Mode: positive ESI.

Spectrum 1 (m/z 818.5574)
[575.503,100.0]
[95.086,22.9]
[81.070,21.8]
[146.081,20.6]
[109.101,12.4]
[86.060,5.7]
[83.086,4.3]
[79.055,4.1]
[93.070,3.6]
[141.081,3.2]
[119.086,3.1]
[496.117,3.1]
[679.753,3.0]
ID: Small ions: 146.081 C6H12NO3+, 109.101 C8H13+, 95.086 C7H11+, 86.060 C4H8NO+, 81.070 C6H9+. Elutes at 1221 s.

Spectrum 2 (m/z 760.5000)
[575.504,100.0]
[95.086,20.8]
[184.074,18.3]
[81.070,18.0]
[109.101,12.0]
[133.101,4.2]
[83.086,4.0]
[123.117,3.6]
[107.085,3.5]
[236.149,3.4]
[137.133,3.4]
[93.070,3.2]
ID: Small ions: 109.101 C8H13+, 95.086 C7H11+, 81.070 C6H9+. Elutes at 1231 s.

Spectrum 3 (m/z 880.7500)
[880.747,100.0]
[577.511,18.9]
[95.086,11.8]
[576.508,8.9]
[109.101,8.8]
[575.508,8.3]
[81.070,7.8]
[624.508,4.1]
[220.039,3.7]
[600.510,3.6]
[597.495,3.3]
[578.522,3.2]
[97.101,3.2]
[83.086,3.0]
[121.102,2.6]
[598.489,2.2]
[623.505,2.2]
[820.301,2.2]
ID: Tentative composition C55H100NaO6+. What was isolated is the M+1 isotope of that ion. Elutes at 1206 s.

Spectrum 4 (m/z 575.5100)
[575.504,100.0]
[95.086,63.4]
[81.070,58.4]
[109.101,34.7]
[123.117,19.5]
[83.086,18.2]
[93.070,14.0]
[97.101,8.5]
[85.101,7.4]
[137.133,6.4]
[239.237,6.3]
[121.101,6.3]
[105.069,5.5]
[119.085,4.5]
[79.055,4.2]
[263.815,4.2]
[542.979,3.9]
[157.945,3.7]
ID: Small ions: 137.133 C10H17+, 123.117 C9H15+, 121.101 C9H13+, 119.085 C9H11+, 109.101 C8H13+, 105.069 C8H9+, 97.101 C7H13+, 95.086 C7H11+, 93.070 C7H9+, 85.101 C6H13+, 83.086 C6H11+, 81.070 C6H9+, 79.055 C6H7+. Elutes at 1205 s.

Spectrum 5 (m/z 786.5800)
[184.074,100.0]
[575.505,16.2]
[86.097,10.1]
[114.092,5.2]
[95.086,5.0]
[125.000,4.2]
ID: Small ions: 114.092 C6H12NO+, 86.097 C5H12N+. Elutes at 1230 s.

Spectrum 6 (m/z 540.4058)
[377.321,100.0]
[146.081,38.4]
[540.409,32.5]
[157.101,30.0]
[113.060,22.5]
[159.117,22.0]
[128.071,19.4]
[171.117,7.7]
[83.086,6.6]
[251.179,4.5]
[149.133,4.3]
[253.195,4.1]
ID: Tentative composition C34H54NO4+. Class: Steroids and steroid derivatives. Elutes at 1219 s.
Fragment ions: 83.086 C6H11+; 113.060 C6H9O2+; 128.071 C6H10NO2+; 146.081 C6H12NO3+; 149.133 C11H17+; 157.101 C12H13+; 159.117 C12H15+; 171.117 C13H15+; 251.179 C19H23+; 253.195 C19H25+; 377.321 C28H41+; 540.409 C34H54NO4+ precursor

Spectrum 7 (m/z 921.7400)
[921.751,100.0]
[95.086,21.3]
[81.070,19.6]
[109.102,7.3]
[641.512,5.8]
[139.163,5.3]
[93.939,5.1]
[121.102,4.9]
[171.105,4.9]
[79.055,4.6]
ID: Tentative composition C57H100NaO7+. Elutes at 1269 s.

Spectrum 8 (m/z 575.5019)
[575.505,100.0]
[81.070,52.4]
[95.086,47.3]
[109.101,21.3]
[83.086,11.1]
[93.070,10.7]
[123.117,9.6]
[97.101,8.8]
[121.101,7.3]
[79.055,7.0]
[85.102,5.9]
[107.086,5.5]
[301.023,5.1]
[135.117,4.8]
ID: Tentative formulas, best first: C37H67O4+ 0.51; C35H68NaO4+ 0.12. The first would be C37H66O4 as [M+H]+. Assuming C37H67O4+: assigned ions: 135.117 C10H15+, 123.117 C9H15+, 121.101 C9H13+, 109.101 C8H13+, 107.086 C8H11+, 97.101 C7H13+, 95.086 C7H11+, 93.070 C7H9+, 85.102 C6H13+, 83.086 C6H11+, 81.070 C6H9+, 79.055 C6H7+. Elutes at 1221 s.

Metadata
Organism: Fusarium culmorum
Mass spectrometer: Q-Exactive
Study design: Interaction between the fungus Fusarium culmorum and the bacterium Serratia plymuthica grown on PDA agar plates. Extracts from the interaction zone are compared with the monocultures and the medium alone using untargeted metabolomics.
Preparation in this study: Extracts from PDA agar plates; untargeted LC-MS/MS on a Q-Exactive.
This injection: medium: PDA agar; treatment: monoculture
Project: Fusarium - Serratia Interaction
